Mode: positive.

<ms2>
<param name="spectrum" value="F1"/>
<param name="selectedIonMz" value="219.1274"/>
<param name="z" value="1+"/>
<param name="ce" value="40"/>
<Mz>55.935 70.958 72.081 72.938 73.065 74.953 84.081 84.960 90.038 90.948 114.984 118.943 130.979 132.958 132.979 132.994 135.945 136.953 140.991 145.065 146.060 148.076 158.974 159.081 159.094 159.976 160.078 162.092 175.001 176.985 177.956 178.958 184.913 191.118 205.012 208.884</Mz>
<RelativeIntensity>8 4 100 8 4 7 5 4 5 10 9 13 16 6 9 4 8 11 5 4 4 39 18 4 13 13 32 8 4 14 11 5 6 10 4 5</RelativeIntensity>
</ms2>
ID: Best ion formula, uncertain: C8H19N4OS+. This spectrum alone may not be enough to confirm it. The spectrum may be mixed. RT = 4.3 min

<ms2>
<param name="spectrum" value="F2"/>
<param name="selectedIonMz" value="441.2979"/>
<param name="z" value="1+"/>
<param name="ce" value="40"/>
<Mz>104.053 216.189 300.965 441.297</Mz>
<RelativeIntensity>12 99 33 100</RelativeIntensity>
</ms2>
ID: Best ion formula, uncertain: C26H42NaO4+. Estimated probability 0.51. RT = 4.3 min.
Possible structures for C26H42O4 [M+Na]+ (probability): 0.30 Maxacalcitol, C=C1C(=CC=C2CCCC3(C)C2CCC3C(C)OCCC(C)(C)O)CC(O)CC1O; 0.70 none of these
Peak assignments: 441.297: C26H42NaO4+ precursor; 216.189: C16H24+•

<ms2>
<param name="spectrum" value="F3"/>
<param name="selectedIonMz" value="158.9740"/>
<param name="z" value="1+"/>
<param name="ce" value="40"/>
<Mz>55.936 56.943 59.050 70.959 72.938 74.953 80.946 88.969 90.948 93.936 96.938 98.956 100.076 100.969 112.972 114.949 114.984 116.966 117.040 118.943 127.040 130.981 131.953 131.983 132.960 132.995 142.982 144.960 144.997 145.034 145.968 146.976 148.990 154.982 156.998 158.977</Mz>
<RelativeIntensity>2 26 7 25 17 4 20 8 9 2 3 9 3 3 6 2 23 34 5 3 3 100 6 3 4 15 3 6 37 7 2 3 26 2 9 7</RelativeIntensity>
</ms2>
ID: Likely inorganic or metal-containing ion. Estimated probability 0.80. RT = 4.3 min

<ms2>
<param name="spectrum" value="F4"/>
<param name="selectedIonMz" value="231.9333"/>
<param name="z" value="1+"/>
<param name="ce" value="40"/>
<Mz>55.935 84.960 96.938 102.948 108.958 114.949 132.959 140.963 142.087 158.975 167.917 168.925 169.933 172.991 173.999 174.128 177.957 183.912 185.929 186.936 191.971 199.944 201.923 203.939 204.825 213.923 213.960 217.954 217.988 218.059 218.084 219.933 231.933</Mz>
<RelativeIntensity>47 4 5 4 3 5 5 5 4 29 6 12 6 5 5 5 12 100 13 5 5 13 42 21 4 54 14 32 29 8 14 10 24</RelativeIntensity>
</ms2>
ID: Likely inorganic or metal-containing ion. Estimated probability 0.80. The spectrum may be mixed. RT = 4.3 min

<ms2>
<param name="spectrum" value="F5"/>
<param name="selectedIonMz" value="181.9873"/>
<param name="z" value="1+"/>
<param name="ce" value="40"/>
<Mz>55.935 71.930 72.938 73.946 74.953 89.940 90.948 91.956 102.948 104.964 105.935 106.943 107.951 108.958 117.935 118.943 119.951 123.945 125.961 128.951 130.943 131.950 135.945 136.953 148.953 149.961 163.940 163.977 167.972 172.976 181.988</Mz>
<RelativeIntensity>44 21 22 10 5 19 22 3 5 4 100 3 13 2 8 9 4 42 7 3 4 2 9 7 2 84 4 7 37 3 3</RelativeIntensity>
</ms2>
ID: Likely inorganic or metal-containing ion. Estimated probability 0.80. RT = 4.3 min

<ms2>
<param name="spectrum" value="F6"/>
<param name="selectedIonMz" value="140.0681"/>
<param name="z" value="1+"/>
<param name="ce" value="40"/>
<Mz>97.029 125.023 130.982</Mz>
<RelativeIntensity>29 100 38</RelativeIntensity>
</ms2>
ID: Best ion formula, uncertain: C5H11NNaO2+. Possibly formed in the source. Some main peaks are unassigned, so the spectrum may be mixed. The spectrum may be mixed. RT = 4.3 min

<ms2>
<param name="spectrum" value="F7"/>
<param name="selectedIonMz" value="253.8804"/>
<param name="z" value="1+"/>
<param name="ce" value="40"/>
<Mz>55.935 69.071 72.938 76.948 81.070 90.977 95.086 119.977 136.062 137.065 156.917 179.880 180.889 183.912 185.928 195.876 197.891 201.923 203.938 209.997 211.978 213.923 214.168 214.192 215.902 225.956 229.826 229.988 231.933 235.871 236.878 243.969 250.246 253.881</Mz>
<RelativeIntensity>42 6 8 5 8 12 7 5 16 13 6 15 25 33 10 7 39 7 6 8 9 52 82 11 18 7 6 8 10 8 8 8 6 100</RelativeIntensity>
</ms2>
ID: Likely inorganic or metal-containing ion. Estimated probability 0.80. The spectrum may be mixed. RT = 4.3 min

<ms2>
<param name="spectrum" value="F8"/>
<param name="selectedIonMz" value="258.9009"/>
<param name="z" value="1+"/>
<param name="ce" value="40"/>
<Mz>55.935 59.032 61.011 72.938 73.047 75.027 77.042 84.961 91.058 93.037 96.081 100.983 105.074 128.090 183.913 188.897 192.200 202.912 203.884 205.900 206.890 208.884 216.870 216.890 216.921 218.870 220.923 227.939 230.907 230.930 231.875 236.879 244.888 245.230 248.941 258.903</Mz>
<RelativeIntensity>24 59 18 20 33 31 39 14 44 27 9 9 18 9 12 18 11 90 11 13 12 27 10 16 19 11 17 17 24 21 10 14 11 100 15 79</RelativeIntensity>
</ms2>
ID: Formula: undetermined. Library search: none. The spectrum may be mixed. RT = 4.3 min

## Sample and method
Sample origin: Triticum aestivum
Mass spectrometer: Thermo Q Exactive HF-X Orbitrap
Sample metadata: method: positive polarity, C18; strain: Zhengmai 7698; material: grain; extract: 80% methanol; cultivar: ZM7698; chromatography: Reversed phase; Thermo Hypersil GOLD C18 (100 x 2.1mm, 1.9um)
Project: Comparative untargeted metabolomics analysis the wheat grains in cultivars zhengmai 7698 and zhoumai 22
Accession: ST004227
